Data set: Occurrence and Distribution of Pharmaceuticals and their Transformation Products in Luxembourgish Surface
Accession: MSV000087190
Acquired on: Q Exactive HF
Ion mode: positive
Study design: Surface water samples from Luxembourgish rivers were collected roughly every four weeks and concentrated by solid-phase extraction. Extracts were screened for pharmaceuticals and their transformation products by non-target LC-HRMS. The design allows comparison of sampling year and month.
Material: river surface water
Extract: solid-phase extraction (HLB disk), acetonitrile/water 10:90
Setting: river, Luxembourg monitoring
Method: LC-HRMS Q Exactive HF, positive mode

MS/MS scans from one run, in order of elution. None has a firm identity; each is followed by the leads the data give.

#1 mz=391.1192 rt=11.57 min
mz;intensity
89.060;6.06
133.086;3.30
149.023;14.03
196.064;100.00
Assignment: The ion at 196.064 would be the monomer if this is a proton-bound dimer. Fragments with one fitting formula: 89.060 C4H9O2+. Tentative formulas, best first: C14H24N4O5PS+ (73% of fragment height).

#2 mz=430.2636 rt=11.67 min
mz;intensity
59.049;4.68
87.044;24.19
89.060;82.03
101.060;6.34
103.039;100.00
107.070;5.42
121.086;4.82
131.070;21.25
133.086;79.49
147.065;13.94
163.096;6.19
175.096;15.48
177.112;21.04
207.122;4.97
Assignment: [M+NH4]+ of C18H36O10; best candidate, uncertain: CCOC(=O)COCCOCCOCCOCCOCCOCCOCCO.
Structure candidates for C18H36O10 [M+NH4]+, most likely first: CCOC(=O)COCCOCCOCCOCCOCCOCCOCCO: 0.69; COC(=O)CCOCCOCCOCCOCCOCCOCCOCCO: 0.05; other: 0.26

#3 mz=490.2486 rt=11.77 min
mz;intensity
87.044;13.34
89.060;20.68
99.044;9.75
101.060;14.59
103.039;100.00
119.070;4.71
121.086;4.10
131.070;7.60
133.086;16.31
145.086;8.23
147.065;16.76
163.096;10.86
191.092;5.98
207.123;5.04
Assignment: C19H40NO13+; most likely C19H36O13 as [M+NH4]+. No structure assigned.

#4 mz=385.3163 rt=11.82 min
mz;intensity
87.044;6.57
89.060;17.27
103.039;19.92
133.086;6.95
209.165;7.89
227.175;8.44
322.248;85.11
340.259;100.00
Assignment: Precursor loses C2H7N to 340.259. Tentative formulas, best first: C20H41N4O3+ (95% of fragment height). If right, neutral C20H40N4O3, [M+H]+. Assuming C20H41N4O3+: main product ions: 340.259 C18H34N3O3+, 322.248 C18H32N3O2+, 227.175 C12H23N2O2+, 103.039 C4H7O3+.

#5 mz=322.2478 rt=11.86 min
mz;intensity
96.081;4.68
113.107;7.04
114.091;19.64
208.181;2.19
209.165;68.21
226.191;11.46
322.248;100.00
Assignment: Tentative composition C18H32N3O2+.

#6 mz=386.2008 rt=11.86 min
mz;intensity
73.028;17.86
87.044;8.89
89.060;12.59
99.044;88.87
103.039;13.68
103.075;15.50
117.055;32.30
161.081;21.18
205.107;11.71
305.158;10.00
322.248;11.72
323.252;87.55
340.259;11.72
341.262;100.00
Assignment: C15H32NO10+; most likely C15H28O10 as [M+NH4]+. No structure assigned. A better scan would help confirm this.

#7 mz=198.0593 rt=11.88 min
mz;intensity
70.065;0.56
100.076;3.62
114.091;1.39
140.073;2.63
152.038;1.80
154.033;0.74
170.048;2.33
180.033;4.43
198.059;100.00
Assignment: Tentative composition C6H13FNO3S+.

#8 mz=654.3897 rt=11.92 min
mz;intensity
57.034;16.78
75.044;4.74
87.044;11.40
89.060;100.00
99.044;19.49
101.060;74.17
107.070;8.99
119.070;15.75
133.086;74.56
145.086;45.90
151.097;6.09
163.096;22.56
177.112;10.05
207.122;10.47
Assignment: Fragments with one fitting formula: 145.086 C7H13O3+, 133.086 C6H13O3+, 101.060 C5H9O2+, 99.044 C5H7O2+, 89.060 C4H9O2+. Often a marker: 133.086 (polyethylene glycol unit), 89.060 (polyethylene glycol unit); isomers are possible.

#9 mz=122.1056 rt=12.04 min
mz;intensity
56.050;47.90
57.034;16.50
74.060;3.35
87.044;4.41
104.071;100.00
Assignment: Unassigned.

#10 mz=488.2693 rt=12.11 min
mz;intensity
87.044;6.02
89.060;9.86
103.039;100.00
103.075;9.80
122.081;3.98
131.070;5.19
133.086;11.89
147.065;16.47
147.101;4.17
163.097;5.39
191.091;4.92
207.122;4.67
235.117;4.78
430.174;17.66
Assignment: C20H42NO12+; most likely C20H38O12 as [M+NH4]+. No structure assigned. Class: Carboxylic acids and derivatives.
Structure candidates for C20H38O12 [M+NH4]+, most likely first: CCOC(=O)COCCOCCOCCOCCOCCOCCOCCOCC(=O)O (in silico): 0.15; COC(=O)CCOCCOCCOCCOCCOCCOCCOCCOCC(=O)O: 0.13; COC(=O)COCCOCCOCCOCCOCCOCCOCCOCC(=O)OC: 0.04; CC(=O)OCCOCCOCCOCCOCCOCCOCCOCCOCC(=O)O: 0.03; other: 0.65

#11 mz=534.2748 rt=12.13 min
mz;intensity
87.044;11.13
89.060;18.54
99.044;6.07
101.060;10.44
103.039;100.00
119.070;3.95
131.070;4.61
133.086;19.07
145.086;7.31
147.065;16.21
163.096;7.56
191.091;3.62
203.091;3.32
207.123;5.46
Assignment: Fragments with one fitting formula: 133.086 C6H13O3+, 103.039 C4H7O3+, 101.060 C5H9O2+, 89.060 C4H9O2+, 87.044 C4H7O2+. Often a marker: 133.086 (polyethylene glycol unit), 89.060 (polyethylene glycol unit); isomers are possible. Tentative formulas, best first: C21H44NO14+ (100% of fragment height).

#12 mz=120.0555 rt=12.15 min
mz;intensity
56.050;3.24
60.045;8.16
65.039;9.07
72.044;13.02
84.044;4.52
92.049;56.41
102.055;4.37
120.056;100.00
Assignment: Composition C6H6N3+; not identified further.

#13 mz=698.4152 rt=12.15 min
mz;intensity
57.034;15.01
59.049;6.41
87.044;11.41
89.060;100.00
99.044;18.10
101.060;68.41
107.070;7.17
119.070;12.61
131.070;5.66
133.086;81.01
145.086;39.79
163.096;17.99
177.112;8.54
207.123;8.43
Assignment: Fragments with one fitting formula: 145.086 C7H13O3+, 133.086 C6H13O3+, 101.060 C5H9O2+, 99.044 C5H7O2+, 89.060 C4H9O2+. Often a marker: 133.086 (polyethylene glycol unit), 89.060 (polyethylene glycol unit); isomers are possible.

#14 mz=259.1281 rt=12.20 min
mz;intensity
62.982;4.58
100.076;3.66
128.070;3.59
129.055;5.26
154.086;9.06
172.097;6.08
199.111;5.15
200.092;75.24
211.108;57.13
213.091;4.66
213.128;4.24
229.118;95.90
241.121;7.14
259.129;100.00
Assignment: Precursor loses CH2O to 229.118. Tentative composition C11H19N2O5+. A better scan would help confirm this.

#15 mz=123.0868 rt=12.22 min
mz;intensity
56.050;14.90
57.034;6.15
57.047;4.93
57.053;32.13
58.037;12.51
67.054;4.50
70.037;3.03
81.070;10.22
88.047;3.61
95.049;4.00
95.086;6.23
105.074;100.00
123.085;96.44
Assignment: Unassigned.

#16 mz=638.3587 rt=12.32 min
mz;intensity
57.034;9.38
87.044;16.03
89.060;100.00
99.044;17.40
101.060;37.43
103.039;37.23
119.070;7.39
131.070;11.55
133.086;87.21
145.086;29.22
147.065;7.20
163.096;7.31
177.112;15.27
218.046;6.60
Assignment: Fragments with one fitting formula: 145.086 C7H13O3+, 133.086 C6H13O3+, 103.039 C4H7O3+, 101.060 C5H9O2+, 89.060 C4H9O2+. Often a marker: 133.086 (polyethylene glycol unit), 89.060 (polyethylene glycol unit); isomers are possible. Tentative formulas, best first: C26H56NO16+ (100% of fragment height).

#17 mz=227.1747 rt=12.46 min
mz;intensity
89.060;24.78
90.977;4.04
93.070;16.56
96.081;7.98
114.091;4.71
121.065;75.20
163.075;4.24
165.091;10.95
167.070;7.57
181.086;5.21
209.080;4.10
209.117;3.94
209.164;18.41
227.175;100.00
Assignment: Precursor loses H2O to 209.164. Tentative composition C12H23N2O2+. The call may need more than this one scan.

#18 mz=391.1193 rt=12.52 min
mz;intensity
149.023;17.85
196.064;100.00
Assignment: The ion at 196.064 would be the monomer if this is a proton-bound dimer. Tentative formulas, best first: C14H24N4O5PS+ (86% of fragment height).

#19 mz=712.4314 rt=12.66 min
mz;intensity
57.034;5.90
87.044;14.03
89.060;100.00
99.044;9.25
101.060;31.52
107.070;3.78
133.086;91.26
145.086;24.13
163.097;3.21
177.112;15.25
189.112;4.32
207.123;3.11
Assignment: Fragments with one fitting formula: 145.086 C7H13O3+, 133.086 C6H13O3+, 101.060 C5H9O2+, 89.060 C4H9O2+, 87.044 C4H7O2+. Often a marker: 133.086 (polyethylene glycol unit), 89.060 (polyethylene glycol unit); isomers are possible.

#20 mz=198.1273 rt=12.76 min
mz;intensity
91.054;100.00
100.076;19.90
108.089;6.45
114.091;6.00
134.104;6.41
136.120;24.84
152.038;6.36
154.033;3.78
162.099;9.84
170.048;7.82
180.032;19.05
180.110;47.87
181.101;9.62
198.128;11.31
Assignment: Composition C14H16N+; not identified further. A better scan would help confirm this.

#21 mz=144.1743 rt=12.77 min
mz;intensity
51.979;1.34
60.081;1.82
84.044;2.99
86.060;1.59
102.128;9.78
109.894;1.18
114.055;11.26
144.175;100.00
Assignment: Precursor loses C3H6 to 102.128. Composition C9H22N+; not identified further.

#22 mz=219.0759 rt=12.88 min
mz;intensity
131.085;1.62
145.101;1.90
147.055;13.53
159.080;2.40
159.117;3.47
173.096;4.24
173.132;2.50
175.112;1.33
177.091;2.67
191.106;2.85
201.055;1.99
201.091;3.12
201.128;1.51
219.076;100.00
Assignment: Peaks explained: 147.055 C8H7N2O+, 131.085 C10H11+. C11H11N2O3+; most likely C11H10N2O3 as [M+H]+. No structure assigned.

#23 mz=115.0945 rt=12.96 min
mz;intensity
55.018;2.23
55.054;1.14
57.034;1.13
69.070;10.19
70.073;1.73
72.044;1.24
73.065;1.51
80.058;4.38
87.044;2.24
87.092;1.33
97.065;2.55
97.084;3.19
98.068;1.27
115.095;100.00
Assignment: Precursor loses H2O to 97.084, H2O + NH3 to 80.058.

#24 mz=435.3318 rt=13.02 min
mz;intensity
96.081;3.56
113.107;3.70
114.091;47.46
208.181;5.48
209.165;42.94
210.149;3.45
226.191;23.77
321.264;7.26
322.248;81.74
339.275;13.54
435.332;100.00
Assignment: Tentative composition C24H43N4O3+.

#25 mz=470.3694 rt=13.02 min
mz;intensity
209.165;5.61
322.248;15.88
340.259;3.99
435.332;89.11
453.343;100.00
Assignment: Precursor loses NH3 to 453.343, H2O + NH3 to 435.332. [M+NH4]+ of C24H44N4O4; best candidate, uncertain: O=C1CCCCCNC(=O)CCCCCNC(=O)CCCCCNC(=O)CCCCCN1.
Structure candidates for C24H44N4O4 [M+NH4]+, most likely first: O=C1CCCCCNC(=O)CCCCCNC(=O)CCCCCNC(=O)CCCCCN1: 0.60; other: 0.40

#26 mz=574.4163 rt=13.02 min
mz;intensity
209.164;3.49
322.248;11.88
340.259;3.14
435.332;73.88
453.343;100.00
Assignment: Unassigned.

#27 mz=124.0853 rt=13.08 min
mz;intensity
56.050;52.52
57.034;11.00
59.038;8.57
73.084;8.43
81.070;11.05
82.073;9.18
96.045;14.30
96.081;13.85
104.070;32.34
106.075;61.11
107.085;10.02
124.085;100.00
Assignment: Precursor loses H2O to 106.075. Fragments with one fitting formula: 96.081 C6H10N+, 81.070 C6H9+, 56.050 C3H6N+.

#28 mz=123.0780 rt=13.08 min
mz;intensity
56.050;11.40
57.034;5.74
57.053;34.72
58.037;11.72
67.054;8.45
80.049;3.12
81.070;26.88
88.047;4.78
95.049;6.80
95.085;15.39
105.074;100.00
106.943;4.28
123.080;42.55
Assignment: Fragments with one fitting formula: 81.070 C6H9+, 67.054 C5H7+, 57.034 C3H5O+, 56.050 C3H6N+.

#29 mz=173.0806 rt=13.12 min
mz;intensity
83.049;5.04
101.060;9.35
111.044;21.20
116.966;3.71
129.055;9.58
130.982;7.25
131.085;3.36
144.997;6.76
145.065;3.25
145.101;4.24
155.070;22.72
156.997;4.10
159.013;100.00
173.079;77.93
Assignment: Precursor loses H2O to 155.070. Composition C8H13O4+; not identified further. Possibly formed in the source.
